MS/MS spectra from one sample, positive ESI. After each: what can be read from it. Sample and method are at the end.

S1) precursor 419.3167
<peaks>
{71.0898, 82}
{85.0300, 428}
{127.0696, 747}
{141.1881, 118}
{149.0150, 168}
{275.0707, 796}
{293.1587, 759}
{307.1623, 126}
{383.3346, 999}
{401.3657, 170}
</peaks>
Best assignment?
Ion formula C26H43O4+; adduct and structure open. This scan alone may not settle the call. Much of the strong signal is not assigned to this ion. It comes off at 835 s.

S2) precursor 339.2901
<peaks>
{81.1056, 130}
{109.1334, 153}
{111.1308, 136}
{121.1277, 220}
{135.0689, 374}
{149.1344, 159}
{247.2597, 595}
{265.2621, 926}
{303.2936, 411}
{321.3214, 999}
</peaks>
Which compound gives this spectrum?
Ion formula C21H39O3+; adduct and structure open. This scan alone may not settle the call. Much of the strong signal is not assigned to this ion. It comes off at 844 s.

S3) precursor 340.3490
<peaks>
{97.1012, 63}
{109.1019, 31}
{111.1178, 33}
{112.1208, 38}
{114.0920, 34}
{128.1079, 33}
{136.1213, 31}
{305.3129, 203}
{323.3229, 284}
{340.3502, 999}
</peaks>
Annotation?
Ion formula C22H44NO+; adduct and structure open. The selected precursor is its M+2 isotope peak. It comes off at 869 s.

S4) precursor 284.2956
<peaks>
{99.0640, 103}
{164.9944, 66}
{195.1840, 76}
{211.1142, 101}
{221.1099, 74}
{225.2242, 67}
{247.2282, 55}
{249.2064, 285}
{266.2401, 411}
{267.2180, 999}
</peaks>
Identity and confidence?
Tentative composition C18H38NO+. Much of the strong signal is not assigned to this ion. It comes off at 917 s.

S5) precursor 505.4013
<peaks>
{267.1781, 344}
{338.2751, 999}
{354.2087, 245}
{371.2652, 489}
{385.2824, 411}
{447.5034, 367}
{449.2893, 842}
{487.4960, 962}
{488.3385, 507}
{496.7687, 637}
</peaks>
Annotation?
Tentative composition C30H53N2O4+. This scan alone may not settle the call. Much of the strong signal is not assigned to this ion. It comes off at 959 s.

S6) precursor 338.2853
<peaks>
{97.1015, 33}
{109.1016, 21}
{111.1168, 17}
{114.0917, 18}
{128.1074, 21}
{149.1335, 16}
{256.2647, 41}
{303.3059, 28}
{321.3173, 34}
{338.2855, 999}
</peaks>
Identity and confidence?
Low-mass fragments fit 149.1335 C11H17+, 128.1074 C7H14NO+, 114.0917 C6H12NO+, 111.1168 C8H15+, 109.1016 C8H13+, 97.1015 C7H13+. No formula scored well. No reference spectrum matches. It comes off at 845 s.

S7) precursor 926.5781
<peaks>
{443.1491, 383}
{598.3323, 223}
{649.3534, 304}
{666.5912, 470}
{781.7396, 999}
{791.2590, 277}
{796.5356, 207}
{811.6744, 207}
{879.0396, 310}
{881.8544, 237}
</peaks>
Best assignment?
Tentative composition C49H85NO13P+. This scan alone may not settle the call. Much of the strong signal is not assigned to this ion. It comes off at 916 s.

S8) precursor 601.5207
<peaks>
{93.0702, 180} [C7H9+]
{95.0858, 803} [C7H11+]
{97.1015, 310} [C7H13+]
{109.1015, 501} [C8H13+]
{121.1017, 323} [C9H13+]
{123.1173, 336} [C9H15+]
{135.1174, 304} [C10H15+]
{263.2385, 212} [C18H31O+]
{265.2538, 230} [C18H33O+]
{601.5211, 999} [C39H69O4+ (precursor)]
</peaks>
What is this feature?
C39H69O4+; most likely C39H70O5 as [M+H-H2O]+. No structure assigned. Confidence 0.84. It comes off at 953 s.

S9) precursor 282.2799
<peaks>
{97.1015, 84} [C7H13+]
{100.0759, 51} [C5H10NO+]
{111.1172, 64} [C8H15+]
{114.0916, 60} [C6H12NO+]
{128.1075, 68} [C7H14NO+]
{135.1174, 55} [C10H15+]
{149.1330, 54} [C11H17+]
{247.2431, 207} [C18H31+ (loss of H2O + NH3)]
{265.2538, 200} [C18H33O+ (loss of NH3)]
{282.2804, 999} [C18H36NO+ (precursor)]
</peaks>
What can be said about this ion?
Tentatively the lipid FA 18:1 amide (C18H35NO, [M+H]+). Confidence 0.61. It comes off at 913 s.

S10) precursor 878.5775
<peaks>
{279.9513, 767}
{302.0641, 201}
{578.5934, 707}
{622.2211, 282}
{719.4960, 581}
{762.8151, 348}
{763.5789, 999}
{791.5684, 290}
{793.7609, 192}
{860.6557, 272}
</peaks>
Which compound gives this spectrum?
Tentative composition C45H85NO13P+. It comes off at 952 s.

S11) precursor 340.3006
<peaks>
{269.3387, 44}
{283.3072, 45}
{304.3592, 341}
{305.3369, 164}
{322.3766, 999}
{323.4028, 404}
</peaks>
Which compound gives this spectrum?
Ion formula C24H38N+; adduct and structure open. This scan alone may not settle the call. Much of the strong signal is not assigned to this ion. It comes off at 889 s.

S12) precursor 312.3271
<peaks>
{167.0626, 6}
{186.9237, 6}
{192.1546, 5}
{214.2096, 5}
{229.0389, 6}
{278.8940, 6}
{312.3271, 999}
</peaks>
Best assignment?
Tentative composition C20H42NO+. This scan alone may not settle the call. It comes off at 866 s.

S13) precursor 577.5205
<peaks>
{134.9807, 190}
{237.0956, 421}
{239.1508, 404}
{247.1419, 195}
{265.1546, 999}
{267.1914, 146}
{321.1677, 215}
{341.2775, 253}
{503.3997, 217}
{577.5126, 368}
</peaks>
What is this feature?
Ion formula C37H69O4+; adduct and structure open. This scan alone may not settle the call. Much of the strong signal is not assigned to this ion. It comes off at 949 s.

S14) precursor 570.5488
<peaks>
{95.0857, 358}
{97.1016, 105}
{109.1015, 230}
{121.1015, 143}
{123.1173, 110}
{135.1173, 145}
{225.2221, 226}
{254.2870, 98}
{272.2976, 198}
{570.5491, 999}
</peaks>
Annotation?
Low-mass fragments fit 135.1173 C10H15+, 123.1173 C9H15+, 121.1015 C9H13+, 109.1015 C8H13+, 97.1016 C7H13+, 95.0857 C7H11+. Tentative formulas, best first: C35H72NO4+, score 0.30. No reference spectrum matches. It comes off at 881 s.

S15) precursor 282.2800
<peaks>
{95.0858, 49} [C7H11+]
{97.1014, 78} [C7H13+]
{109.1014, 48} [C8H13+]
{111.1170, 66} [C8H15+]
{114.0915, 65} [C6H12NO+]
{128.1074, 55} [C7H14NO+]
{135.1172, 55} [C10H15+]
{247.2427, 195} [C18H31+ (loss of H2O + NH3)]
{265.2535, 218} [C18H33O+ (loss of NH3)]
{282.2801, 999} [C18H36NO+ (precursor)]
</peaks>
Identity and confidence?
Tentatively the lipid FA 18:1 amide (C18H35NO, [M+H]+). Confidence 0.61. It comes off at 882 s.

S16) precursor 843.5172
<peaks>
{120.9664, 619}
{195.0039, 123} [C3H9NaO6P+]
{339.2905, 999} [C21H39O3+]
{351.2180, 57} [C20H31O5+]
{361.2737, 81}
{385.2749, 795} [C25H37O3+]
{407.2568, 813}
{459.2495, 509} [C21H41NaO7P+]
{487.2129, 145}
{505.2333, 919} [C25H39NaO7P+]
</peaks>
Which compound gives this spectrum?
Tentative composition C46H77NaO10P+. It comes off at 845 s.

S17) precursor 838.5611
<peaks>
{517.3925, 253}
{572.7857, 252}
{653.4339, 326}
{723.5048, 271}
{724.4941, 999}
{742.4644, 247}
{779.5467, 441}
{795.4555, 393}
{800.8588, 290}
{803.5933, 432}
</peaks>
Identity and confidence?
Tentative composition C46H81NO10P+. It comes off at 847 s.

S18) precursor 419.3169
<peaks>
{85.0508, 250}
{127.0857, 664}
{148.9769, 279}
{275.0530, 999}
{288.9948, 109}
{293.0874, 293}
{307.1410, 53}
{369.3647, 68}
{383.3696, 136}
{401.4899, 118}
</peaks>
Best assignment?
Ion formula C26H43O4+; adduct and structure open. This scan alone may not settle the call. Much of the strong signal is not assigned to this ion. It comes off at 846 s.

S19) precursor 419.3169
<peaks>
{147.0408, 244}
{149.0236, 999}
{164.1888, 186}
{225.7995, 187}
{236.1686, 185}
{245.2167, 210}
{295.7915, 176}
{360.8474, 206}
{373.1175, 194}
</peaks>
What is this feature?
Tentative composition C26H43O4+. It comes off at 846 s.

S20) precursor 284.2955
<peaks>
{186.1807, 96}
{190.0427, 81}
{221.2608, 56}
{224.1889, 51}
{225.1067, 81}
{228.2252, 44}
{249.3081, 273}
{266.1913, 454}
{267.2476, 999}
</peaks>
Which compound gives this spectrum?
Tentative composition C18H38NO+. Much of the strong signal is not assigned to this ion. It comes off at 888 s.

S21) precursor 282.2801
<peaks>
{95.0857, 56} [C7H11+]
{97.1014, 85} [C7H13+]
{111.1171, 69} [C8H15+]
{114.0916, 75} [C6H12NO+]
{128.1073, 60} [C7H14NO+]
{135.1173, 65} [C10H15+]
{149.1327, 53} [C11H17+]
{247.2429, 220} [C18H31+ (loss of H2O + NH3)]
{265.2537, 214} [C18H33O+ (loss of NH3)]
{282.2801, 999} [C18H36NO+ (precursor)]
</peaks>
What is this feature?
Tentatively the lipid FA 18:1 amide (C18H35NO, [M+H]+). Confidence 0.61. It comes off at 891 s.

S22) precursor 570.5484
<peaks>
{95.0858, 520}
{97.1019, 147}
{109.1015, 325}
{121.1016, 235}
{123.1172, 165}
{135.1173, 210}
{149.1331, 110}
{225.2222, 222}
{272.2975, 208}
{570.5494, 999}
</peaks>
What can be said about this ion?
Low-mass fragments fit 149.1331 C11H17+, 135.1173 C10H15+, 123.1172 C9H15+, 121.1016 C9H13+, 109.1015 C8H13+, 97.1019 C7H13+, 95.0858 C7H11+. Tentative formulas, best first: C35H72NO4+, score 0.40. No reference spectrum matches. It comes off at 871 s.

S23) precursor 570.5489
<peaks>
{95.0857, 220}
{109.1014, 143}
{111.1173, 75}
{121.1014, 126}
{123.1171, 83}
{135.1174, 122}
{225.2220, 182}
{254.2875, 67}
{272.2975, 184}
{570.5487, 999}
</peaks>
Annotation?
Low-mass fragments fit 135.1174 C10H15+, 123.1171 C9H15+, 121.1014 C9H13+, 111.1173 C8H15+, 109.1014 C8H13+, 95.0857 C7H11+. No formula scored well. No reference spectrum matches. It comes off at 853 s.

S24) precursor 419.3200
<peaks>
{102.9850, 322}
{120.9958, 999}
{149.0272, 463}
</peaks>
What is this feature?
Tentative formulas, best first: C23H47O4S+, score 0.40. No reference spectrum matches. It comes off at 957 s.

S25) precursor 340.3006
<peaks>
{97.1013, 8} [C7H13+]
{121.1012, 6} [C9H13+]
{257.2676, 6}
{340.3008, 999} [C24H38N+ (precursor)]
</peaks>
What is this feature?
Tentative composition C24H38N+. Confidence 0.50. It comes off at 879 s.
Candidates for C24H37N [M+H]+, with the chance of each: C=C(c1ccccc1CC)N(C)C=C(C)C1CC(C)(C)CC(C)(C)C1 (0.12); other (0.88)

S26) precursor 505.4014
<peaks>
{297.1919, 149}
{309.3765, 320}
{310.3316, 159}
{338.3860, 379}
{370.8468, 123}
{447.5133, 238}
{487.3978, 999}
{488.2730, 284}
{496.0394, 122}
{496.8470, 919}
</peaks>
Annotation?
Tentative composition C30H53N2O4+. This scan alone may not settle the call. Much of the strong signal is not assigned to this ion. It comes off at 939 s.

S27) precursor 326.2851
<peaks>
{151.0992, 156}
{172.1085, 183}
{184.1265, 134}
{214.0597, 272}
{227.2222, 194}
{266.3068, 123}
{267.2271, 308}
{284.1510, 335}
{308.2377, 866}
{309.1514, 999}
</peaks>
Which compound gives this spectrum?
Tentative composition C23H36N+. This scan alone may not settle the call. Much of the strong signal is not assigned to this ion. It comes off at 842 s.

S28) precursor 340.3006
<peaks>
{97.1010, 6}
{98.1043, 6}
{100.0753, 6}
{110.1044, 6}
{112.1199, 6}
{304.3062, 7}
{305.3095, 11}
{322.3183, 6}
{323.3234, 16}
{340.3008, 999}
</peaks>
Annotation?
Ion formula C24H38N+; adduct and structure open. This scan alone may not settle the call. It comes off at 889 s.

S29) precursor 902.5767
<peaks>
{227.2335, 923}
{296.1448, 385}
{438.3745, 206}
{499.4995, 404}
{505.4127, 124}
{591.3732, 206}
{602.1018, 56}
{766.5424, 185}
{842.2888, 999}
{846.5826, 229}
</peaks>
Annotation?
Tentative composition C47H85NO13P+. This scan alone may not settle the call. It comes off at 944 s.

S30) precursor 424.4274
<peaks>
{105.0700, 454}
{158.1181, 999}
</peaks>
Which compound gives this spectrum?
Low-mass fragments fit 158.1181 C8H16NO2+, 105.0700 C8H9+. No formula scored well. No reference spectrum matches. It comes off at 933 s.

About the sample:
Species: Homo sapiens
Instrument: LTQ Orbitrap Velos
Preparation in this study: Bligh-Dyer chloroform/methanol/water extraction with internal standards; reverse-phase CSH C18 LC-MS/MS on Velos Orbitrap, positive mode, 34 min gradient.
Treatment: mock infection
Strain: HEK293T-ACE2
Material: cells
Data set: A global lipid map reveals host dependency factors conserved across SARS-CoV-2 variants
